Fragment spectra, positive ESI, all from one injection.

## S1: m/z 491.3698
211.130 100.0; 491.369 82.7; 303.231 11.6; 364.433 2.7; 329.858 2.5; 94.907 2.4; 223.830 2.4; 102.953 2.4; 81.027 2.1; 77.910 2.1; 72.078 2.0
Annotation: No annotation. RT = 16.4 min

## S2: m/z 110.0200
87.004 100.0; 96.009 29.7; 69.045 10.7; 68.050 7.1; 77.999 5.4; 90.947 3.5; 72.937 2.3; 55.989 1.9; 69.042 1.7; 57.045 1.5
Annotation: Probably not a sample metabolite as such: magnesium adduct ion, MgC2H4N3O+. RT = 16.4 min

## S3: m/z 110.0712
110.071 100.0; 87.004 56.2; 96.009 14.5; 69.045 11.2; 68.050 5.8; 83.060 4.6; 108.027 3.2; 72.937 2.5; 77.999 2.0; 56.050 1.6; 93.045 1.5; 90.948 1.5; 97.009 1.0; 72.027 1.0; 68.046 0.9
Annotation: Ion C5H8N3+, likely [M+H]+ of C5H7N3; structure open. RT = 16.4 min

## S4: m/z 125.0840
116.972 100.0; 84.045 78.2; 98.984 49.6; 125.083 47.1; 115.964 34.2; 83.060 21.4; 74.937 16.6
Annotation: Small ions: 84.045 C4H6NO+, 83.060 C4H7N2+. Possible markers: 84.045 (glutamate or glutamine fragment). RT = 16.4 min

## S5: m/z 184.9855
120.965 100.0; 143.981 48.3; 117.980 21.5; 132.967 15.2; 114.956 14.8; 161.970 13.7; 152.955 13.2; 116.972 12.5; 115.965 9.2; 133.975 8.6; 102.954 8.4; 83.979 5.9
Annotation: Reads as inorganic or metal-containing ion. This scan alone may not settle the call. RT = 16.5 min

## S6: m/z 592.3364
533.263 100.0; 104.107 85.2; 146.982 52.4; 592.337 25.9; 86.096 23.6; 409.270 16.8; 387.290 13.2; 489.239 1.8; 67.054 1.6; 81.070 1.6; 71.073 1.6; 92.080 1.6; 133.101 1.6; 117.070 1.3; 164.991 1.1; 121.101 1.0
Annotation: A weak lead: LPC 22:5, C30H52NO7P, [M+Na]+. RT = 16.5 min.
Peak assignments: 592.337 = C30H52NNaO7P+ (precursor); 533.263 = C27H43NaO7P+ loss of C3H9N; 387.290 = C25H39O3+; 146.982 = C2H5NaO4P+; 104.107 = C5H14NO+; 86.096 = C5H12N+

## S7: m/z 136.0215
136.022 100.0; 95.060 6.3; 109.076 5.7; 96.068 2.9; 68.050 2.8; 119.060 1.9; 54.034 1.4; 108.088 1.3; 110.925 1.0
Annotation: Ion formula probably C7H6NS+. RT = 16.6 min

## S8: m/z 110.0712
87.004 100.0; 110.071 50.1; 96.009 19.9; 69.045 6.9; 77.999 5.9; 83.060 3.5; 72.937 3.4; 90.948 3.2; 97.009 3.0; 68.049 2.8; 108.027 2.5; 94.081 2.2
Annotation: Ion formula probably C5H8N3+. This scan alone may not settle the call. Much of the strong signal is not assigned to this ion. RT = 16.6 min

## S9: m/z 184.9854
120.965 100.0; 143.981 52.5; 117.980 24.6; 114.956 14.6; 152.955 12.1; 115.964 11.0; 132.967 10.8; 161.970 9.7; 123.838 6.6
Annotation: Reads as inorganic or metal-containing ion. RT = 16.6 min

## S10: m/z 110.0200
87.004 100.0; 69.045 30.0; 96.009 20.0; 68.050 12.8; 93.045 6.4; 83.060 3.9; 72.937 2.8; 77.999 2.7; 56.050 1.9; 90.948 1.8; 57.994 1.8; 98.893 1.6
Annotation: Probably not a sample metabolite as such: magnesium adduct ion, MgC2H4N3O+. This scan alone may not settle the call. RT = 16.6 min

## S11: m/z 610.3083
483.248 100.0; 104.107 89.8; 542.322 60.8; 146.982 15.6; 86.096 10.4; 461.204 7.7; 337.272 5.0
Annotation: Small ions: 104.107 C5H14NO+, 86.096 C5H12N+. Possible markers: 104.107 (choline). RT = 16.6 min

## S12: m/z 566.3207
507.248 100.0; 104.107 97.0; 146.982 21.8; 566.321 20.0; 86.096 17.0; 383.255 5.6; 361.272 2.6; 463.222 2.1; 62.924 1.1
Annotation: Likely the lipid LPC 20:4 (C28H50NO7P, [M+Na]+). RT = 16.6 min.
Peak assignments: 566.321 = C28H50NNaO7P+ (precursor); 507.248 = C25H41NaO7P+ loss of C3H9N; 146.982 = C2H5NaO4P+; 104.107 = C5H14NO+; 86.096 = C5H12N+

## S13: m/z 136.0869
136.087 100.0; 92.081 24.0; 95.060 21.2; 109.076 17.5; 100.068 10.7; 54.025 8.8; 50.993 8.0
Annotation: Ion formula probably C7H10N3+. RT = 16.6 min

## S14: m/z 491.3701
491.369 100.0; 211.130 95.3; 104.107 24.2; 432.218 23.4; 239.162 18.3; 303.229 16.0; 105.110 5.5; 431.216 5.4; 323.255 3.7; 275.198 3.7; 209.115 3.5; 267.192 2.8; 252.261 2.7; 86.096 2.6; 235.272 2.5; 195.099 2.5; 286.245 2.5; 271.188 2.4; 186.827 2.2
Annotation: Small ions: 104.107 C5H14NO+. Possible markers: 104.107 (choline). RT = 16.6 min

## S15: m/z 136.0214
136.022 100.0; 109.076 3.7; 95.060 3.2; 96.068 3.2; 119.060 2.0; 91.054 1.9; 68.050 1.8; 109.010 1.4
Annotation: Ion formula probably C7H6NS+. RT = 16.7 min

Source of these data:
Organism or sample type: Homo sapiens
Method: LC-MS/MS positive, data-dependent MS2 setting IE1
Material: plasma (reference material SRM 1950)
Data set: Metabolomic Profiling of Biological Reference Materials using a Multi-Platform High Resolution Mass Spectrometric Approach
